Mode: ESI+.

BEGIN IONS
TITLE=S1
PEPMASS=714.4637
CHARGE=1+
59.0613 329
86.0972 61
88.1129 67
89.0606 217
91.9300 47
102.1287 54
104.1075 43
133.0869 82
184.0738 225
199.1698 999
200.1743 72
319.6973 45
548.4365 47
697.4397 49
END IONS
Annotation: Ion formula probably C34H68NO14+. Elutes at 2.4 min.
Chance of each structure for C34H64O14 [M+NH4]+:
  CCCCCCCCCC(=O)OCCOCCOCCOCCOCCOCCOCCOCCOCCOC(=O)CCCCC(=O)O 0.13
  other 0.87

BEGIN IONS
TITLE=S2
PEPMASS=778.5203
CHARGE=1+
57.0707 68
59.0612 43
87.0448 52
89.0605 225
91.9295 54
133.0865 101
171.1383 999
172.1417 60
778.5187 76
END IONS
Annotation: [M+NH4]+ of C36H72O16, probably CCCCCCCC(=O)OCCOCCOCCOCCOCCOCCOCCOCCOCCOCCOCCOCCOCCOCCO. Likely class: Fatty Acyls. Elutes at 2.0 min.
Chance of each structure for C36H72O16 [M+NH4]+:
  CCCCCCCC(=O)OCCOCCOCCOCCOCCOCCOCCOCCOCCOCCOCCOCCOCCOCCO 0.70
  CCCCC(CC)C(=O)OCCOCCOCCOCCOCCOCCOCCOCCOCCOCCOCCOCCOCCOCCO 0.04
  other 0.26

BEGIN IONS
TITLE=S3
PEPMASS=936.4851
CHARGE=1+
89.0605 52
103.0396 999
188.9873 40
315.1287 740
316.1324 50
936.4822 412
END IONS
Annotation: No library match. No formula scored well. Low-mass fragments fit 103.0396 C4H7O3+, 89.0605 C4H9O2+. Elutes at 3.8 min.

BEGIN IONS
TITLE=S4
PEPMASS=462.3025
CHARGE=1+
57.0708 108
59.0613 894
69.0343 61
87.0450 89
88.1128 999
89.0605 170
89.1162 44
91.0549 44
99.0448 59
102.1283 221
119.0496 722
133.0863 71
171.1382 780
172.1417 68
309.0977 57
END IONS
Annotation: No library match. No formula scored well. Low-mass fragments fit 102.1283 C6H16N+, 89.0605 C4H9O2+, 88.1128 C5H14N+, 59.0613 C2H7N2+, 57.0708 C4H9+. Commonly read as 89.0605 (polyethylene glycol unit), though other structures fit. Elutes at 2.0 min.

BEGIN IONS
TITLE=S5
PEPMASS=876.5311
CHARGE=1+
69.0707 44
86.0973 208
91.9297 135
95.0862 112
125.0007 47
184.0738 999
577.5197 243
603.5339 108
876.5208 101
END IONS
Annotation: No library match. No formula scored well. Low-mass fragments fit 95.0862 C7H11+, 86.0973 C5H12N+. Elutes at 6.3 min.

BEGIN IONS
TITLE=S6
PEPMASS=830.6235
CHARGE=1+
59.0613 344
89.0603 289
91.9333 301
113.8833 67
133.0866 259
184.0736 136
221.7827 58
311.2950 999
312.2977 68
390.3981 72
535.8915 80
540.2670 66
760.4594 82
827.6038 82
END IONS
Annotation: Tentatively CCCCCCCCCCCCCCCCCC(=O)OCCOCCOCCOCCOCCOCCOCCOCCOCCOCCOCCOCCO or a related isomer (C42H84O14, [M+NH4]+). A better scan would help confirm this. Elutes at 6.0 min.
Chance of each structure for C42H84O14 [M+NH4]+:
  CCCCCCCCCCCCCCCCCC(=O)OCCOCCOCCOCCOCCOCCOCCOCCOCCOCCOCCOCCO 0.51
  other 0.49

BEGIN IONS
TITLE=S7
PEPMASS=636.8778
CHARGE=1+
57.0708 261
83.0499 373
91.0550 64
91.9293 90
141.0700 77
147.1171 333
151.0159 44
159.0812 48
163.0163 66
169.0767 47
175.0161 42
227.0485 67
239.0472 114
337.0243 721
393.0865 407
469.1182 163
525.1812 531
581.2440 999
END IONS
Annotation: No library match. No formula scored well. Low-mass fragments fit 91.0550 C7H7+, 57.0708 C4H9+. Elutes at 4.2 min.

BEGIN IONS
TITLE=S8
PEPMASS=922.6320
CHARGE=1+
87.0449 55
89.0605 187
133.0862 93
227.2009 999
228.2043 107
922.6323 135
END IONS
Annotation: Tentatively CCCCCCCCCCCC(=O)OCCOCCOCCOCCOCCOCCOCCOCCOCCOCCOCCOCCOCCOCCOCCOCCO or a related isomer (C44H88O18, [M+NH4]+). Likely class: Fatty Acyls. Elutes at 2.8 min.
Chance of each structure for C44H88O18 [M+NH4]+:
  CCCCCCCCCCCC(=O)OCCOCCOCCOCCOCCOCCOCCOCCOCCOCCOCCOCCOCCOCCOCCOCCO 0.53
  other 0.47

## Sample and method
Sample origin: Homo sapiens
Mass spectrometer: Q-Exactive
Preparation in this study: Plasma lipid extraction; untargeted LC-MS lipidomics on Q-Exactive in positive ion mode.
Method: positive mode LC-MS, Q-Exactive
Material: plasma
Clinical group: early-stage lung cancer
Data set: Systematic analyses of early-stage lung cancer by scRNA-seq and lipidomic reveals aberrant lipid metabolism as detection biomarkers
